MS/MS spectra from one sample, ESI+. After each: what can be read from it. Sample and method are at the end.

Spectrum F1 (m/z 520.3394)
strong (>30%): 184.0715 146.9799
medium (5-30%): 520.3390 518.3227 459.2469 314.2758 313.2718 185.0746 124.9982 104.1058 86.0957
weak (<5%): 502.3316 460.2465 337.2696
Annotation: Tentatively the lipid LPC 18:2 (C26H50NO7P, [M+H]+). (p = 0.54). Elutes at 413 s.
Annotated peaks: m/z 86.0957 C5H12N+; m/z 104.1058 C5H14NO+; m/z 124.9982 C2H6O4P+; m/z 184.0715 C5H15NO4P+; m/z 313.2718 C19H37O3+; m/z 337.2696 C21H37O3+; m/z 520.3390 precursor

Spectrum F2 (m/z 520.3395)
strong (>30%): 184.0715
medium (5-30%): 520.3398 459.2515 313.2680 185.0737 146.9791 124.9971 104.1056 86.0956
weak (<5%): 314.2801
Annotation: Tentatively the lipid LPC 18:2 (C26H50NO7P, [M+H]+). (p = 0.54). Elutes at 415 s.
Annotated peaks: m/z 86.0956 C5H12N+; m/z 104.1056 C5H14NO+; m/z 124.9971 C2H6O4P+; m/z 184.0715 C5H15NO4P+; m/z 313.2680 C19H37O3+; m/z 520.3398 precursor

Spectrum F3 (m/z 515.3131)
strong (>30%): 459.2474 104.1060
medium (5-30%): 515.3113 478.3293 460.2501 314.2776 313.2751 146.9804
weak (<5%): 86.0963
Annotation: Neutral losses: C4H8 to 459.2474. Small ions: 104.1060 C5H14NO+. No formula scored well. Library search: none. Elutes at 422 s.

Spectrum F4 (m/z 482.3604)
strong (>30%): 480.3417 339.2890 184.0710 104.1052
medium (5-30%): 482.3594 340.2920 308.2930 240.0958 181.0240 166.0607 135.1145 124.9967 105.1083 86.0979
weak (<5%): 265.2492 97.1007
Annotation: Likely the lipid LPC O-16:0 (C24H52NO6P, [M+H]+). (p = 0.74). Elutes at 427 s.
Annotated peaks: m/z 97.1007 C7H13+; m/z 104.1052 C5H14NO+; m/z 124.9967 C2H6O4P+; m/z 135.1145 C10H15+; m/z 166.0607 C5H13NO3P+; m/z 181.0240 C5H10O5P+; m/z 184.0710 C5H15NO4P+; m/z 240.0958 C8H19NO5P+; m/z 265.2492 C18H33O+; m/z 339.2890 C21H39O3+; m/z 482.3594 precursor

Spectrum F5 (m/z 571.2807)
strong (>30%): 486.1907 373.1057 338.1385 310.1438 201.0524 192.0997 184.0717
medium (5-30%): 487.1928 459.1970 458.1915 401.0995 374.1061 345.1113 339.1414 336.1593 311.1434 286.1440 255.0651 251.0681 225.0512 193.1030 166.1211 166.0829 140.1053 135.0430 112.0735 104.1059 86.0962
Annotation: Small ions: 104.1059 C5H14NO+, 86.0962 C5H12N+. No formula scored well. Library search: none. Elutes at 431 s.

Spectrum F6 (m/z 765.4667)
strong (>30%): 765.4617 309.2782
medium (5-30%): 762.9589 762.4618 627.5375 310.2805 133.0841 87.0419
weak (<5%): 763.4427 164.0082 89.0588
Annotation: Small ions: 89.0588 C4H9O2+, 87.0419 C4H7O2+. No formula scored well. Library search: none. Elutes at 493 s.

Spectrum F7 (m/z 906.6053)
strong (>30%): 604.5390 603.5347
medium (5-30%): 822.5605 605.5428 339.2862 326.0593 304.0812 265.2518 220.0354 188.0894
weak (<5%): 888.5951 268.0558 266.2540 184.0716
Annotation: Tentatively CCCCCC=CCC=CCCCCCCCC(=O)OC(COC(=O)CCCCCCCCCCCCCCCCC)COP(=O)(O)OCCNCC1(O)OCC(O)C(O)C1O or a related isomer (C47H88NO13P, [M+H]+). (p = 0.52). Elutes at 547 s.
Annotated peaks: m/z 188.0894 C8H14NO4+; m/z 265.2518 C18H33O+; m/z 339.2862 C21H39O3+; m/z 888.5951 C47H87NO12P+ (loss of H2O)
Candidates for C47H88NO13P [M+H]+, with the chance of each: 0.29 CCCCCC=CCC=CCCCCCCCC(=O)OC(COC(=O)CCCCCCCCCCCCCCCCC)COP(=O)(O)OCCNCC1(O)OCC(O)C(O)C1O; 0.71 something else

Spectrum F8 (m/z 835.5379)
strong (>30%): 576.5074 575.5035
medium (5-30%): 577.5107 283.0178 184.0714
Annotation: Tentatively the lipid PI 34:2 (C43H79O13P, [M+H]+). (p = 0.63). Elutes at 566 s.

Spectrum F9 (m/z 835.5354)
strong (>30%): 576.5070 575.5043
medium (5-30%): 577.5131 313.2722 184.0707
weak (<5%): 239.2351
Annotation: Tentatively the lipid PI 34:2 (C43H79O13P, [M+H]+). (p = 0.64). Elutes at 567 s.
Annotated peaks: m/z 239.2351 C16H31O+; m/z 313.2722 C19H37O3+; m/z 575.5043 C34H72O4P+

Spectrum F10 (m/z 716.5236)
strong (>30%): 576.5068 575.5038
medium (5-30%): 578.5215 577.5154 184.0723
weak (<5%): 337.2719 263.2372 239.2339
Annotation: Composition C39H75NO8P+; not identified further. Elutes at 572 s.

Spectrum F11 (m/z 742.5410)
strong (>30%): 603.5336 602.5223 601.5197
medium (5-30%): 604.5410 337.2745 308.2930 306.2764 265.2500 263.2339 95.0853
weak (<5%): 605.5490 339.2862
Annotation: Composition C41H77NO8P+; not identified further. Likely class: Glycerophospholipids. (p = 0.99). Elutes at 578 s.
Annotated peaks: m/z 95.0853 C7H11+; m/z 263.2339 C18H31O+; m/z 265.2500 C18H33O+; m/z 306.2764 C20H36NO+; m/z 308.2930 C20H38NO+; m/z 339.2862 C21H39O3+; m/z 603.5336 C39H71O4+; m/z 605.5490 C39H73O4+

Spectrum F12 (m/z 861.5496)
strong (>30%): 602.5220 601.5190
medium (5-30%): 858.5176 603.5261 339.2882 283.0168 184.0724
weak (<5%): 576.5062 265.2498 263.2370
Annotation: Likely formula C45H81O13P ([M+H]+, ion C45H82O13P+). (p = 0.84). Elutes at 582 s.
Annotated peaks: m/z 263.2370 C18H31O+; m/z 265.2498 C18H33O+; m/z 283.0168 C8H12O9P+; m/z 339.2882 C21H39O3+

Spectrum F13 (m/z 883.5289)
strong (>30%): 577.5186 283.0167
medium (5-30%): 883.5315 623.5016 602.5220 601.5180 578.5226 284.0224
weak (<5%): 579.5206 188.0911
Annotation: Likely formula C45H81O13P ([M+Na]+, ion C45H81NaO13P+). (p = 0.87). Elutes at 583 s.
Annotated peaks: m/z 577.5186 C37H69O4+; m/z 601.5180 C39H69O4+; m/z 883.5315 precursor

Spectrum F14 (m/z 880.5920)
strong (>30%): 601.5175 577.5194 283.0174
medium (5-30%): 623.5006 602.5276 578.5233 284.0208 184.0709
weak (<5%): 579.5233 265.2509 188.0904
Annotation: Tentative composition C45H87NO13P+. Another ion of the same compound would help confirm this. (p = 0.82). Elutes at 585 s.
Annotated peaks: m/z 184.0709 C5H15NO4P+; m/z 188.0904 C8H14NO4+; m/z 265.2509 C18H33O+; m/z 601.5175 C39H69O4+

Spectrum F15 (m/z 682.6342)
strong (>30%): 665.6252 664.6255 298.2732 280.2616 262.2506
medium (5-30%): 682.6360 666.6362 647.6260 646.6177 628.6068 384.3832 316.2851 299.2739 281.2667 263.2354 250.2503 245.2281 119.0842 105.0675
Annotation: Composition C42H84NO5+; not identified further. Likely class: Sphingolipids. (p = 1.00). Elutes at 605 s.
Annotated peaks: m/z 105.0675 C8H9+; m/z 119.0842 C9H11+; m/z 250.2503 C17H32N+; m/z 262.2506 C18H32N+; m/z 263.2354 C18H31O+; m/z 280.2616 C18H34NO+; m/z 298.2732 C18H36NO2+; m/z 316.2851 C18H38NO3+; m/z 384.3832 C24H50NO2+

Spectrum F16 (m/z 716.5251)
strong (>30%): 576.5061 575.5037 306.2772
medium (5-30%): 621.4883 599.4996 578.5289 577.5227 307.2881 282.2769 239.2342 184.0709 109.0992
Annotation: Tentative composition C39H75NO8P+. A better scan would help confirm this. Elutes at 607 s.

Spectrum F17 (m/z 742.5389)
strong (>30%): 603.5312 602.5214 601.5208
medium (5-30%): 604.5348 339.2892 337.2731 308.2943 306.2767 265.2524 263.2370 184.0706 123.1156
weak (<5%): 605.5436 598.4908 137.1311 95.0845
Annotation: Composition C41H77NO8P+; not identified further. (p = 0.99). Elutes at 611 s.
Annotated peaks: m/z 95.0845 C7H11+; m/z 123.1156 C9H15+; m/z 137.1311 C10H17+; m/z 184.0706 C5H15NO4P+; m/z 263.2370 C18H31O+; m/z 265.2524 C18H33O+; m/z 306.2767 C20H36NO+; m/z 308.2943 C20H38NO+; m/z 603.5312 C39H71O4+; m/z 605.5436 C39H73O4+

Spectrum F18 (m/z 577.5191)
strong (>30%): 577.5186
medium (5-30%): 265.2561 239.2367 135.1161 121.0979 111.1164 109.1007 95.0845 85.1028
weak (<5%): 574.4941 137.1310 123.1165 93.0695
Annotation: Likely formula C37H70O5 ([M+H-H2O]+, ion C37H69O4+). Likely class: Glycerolipids. (p = 0.90). Elutes at 618 s.
Annotated peaks: m/z 93.0695 C7H9+; m/z 95.0845 C7H11+; m/z 109.1007 C8H13+; m/z 111.1164 C8H15+; m/z 123.1165 C9H15+; m/z 135.1161 C10H15+; m/z 137.1310 C10H17+; m/z 239.2367 C16H31O+; m/z 577.5186 precursor

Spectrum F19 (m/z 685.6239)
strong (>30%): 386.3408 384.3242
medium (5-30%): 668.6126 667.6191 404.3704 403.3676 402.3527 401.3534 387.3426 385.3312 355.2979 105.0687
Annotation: Tentative composition C44H81N2O3+. (p = 0.59). Elutes at 664 s.
Annotated peaks: m/z 105.0687 C8H9+; m/z 355.2979 C25H39O+; m/z 384.3242 C26H42NO+; m/z 386.3408 C26H44NO+; m/z 403.3676 C26H47N2O+
Candidates for C44H80N2O3 [M+H]+, with the chance of each: 0.26 CCCCCCCCCCCCCCCCCC(=O)NCc1cccc(CNC(=O)CCCCCCCCCCC(O)CCCCCC)c1; 0.74 something else

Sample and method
Source given for the study: food metagenome
Mass spectrometer: maXis
Preparation in this study: Standard ethanol extraction of food; C18 reversed-phase UHPLC; Bruker maXis Impact qTOF, positive polarity LC-MS/MS.
Material: Original Beef Jerkey
Method: C18 UHPLC, positive mode, maXis Impact
Extract: ethanol
Title: GFOP - Food - plate25 complex mixed
